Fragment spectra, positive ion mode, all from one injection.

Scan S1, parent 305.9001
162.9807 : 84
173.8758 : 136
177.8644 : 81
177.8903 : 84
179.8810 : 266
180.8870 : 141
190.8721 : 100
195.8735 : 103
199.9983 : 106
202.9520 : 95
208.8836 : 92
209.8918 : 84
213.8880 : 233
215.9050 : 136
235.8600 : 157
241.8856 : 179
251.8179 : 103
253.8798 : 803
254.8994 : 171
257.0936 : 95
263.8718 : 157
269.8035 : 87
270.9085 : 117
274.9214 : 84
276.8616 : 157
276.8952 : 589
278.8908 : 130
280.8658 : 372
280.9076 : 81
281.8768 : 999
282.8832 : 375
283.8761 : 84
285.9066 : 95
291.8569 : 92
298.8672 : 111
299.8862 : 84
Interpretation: Reads as inorganic or metal-containing ion. It comes off at 831 s.

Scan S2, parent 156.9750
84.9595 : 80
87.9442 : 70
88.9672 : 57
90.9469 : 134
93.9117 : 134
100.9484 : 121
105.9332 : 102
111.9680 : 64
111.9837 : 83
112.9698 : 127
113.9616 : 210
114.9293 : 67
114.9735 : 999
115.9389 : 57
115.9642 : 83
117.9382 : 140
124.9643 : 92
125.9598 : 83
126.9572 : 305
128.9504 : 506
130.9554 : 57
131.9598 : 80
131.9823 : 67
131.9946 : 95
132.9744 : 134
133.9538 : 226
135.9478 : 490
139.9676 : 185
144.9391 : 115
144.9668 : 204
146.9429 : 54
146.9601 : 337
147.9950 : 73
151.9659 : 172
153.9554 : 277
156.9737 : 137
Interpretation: Reads as inorganic or metal-containing ion. It comes off at 831 s.

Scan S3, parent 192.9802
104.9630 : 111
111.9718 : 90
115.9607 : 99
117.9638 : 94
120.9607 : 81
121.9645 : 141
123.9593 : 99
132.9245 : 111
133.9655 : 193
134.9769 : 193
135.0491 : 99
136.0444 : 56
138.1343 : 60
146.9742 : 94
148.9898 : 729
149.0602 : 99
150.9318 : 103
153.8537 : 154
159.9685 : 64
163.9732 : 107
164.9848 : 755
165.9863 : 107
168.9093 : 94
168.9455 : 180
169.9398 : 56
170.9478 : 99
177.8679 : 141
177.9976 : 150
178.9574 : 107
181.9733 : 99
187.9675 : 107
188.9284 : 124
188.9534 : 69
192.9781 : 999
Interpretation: Reads as inorganic or metal-containing ion. It comes off at 838 s.

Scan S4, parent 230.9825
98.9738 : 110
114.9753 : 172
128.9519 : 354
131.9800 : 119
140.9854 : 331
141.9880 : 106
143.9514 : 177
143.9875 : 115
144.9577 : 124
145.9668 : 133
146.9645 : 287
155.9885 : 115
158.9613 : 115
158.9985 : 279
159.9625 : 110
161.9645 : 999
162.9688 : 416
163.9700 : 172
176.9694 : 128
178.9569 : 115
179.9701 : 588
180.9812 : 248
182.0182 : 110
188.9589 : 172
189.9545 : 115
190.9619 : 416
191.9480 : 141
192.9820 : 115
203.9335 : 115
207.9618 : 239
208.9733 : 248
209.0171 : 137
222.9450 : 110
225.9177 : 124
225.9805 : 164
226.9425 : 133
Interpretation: Reads as inorganic or metal-containing ion. It comes off at 849 s.

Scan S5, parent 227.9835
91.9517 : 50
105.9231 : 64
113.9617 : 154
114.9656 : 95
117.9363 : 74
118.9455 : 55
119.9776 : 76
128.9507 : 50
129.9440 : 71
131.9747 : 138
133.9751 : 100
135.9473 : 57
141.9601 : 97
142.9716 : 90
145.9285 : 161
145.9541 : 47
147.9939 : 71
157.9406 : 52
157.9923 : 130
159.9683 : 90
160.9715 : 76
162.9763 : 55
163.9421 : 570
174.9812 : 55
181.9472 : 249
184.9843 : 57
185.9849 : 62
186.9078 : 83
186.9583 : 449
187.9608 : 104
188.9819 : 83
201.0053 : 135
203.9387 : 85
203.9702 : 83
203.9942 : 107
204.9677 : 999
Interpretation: Reads as inorganic or metal-containing ion. It comes off at 868 s.

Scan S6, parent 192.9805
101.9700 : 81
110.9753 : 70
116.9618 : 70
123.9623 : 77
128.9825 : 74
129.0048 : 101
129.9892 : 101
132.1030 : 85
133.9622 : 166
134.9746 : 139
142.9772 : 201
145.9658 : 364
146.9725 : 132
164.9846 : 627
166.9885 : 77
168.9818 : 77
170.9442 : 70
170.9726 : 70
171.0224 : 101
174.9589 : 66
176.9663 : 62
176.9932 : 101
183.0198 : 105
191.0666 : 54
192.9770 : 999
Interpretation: Reads as inorganic or metal-containing ion. It comes off at 874 s.

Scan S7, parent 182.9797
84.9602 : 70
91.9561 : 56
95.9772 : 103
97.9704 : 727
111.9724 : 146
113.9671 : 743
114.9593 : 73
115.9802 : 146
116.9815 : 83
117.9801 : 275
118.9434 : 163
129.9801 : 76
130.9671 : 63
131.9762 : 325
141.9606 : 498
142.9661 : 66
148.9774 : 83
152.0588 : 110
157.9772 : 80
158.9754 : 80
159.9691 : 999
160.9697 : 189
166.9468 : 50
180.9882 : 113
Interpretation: Reads as inorganic or metal-containing ion. It comes off at 901 s.

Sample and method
Organism: Mus musculus
MS platform: maXis
Preparation in this study: Tissue and fecal extracts in solvent, with extraction solvent blanks, pooled QC and dilution series; LC-MS on a maXis QTOF.
Material: placenta
Treatment: Streptococcus with PIC
Title: CalTech murine model autism study
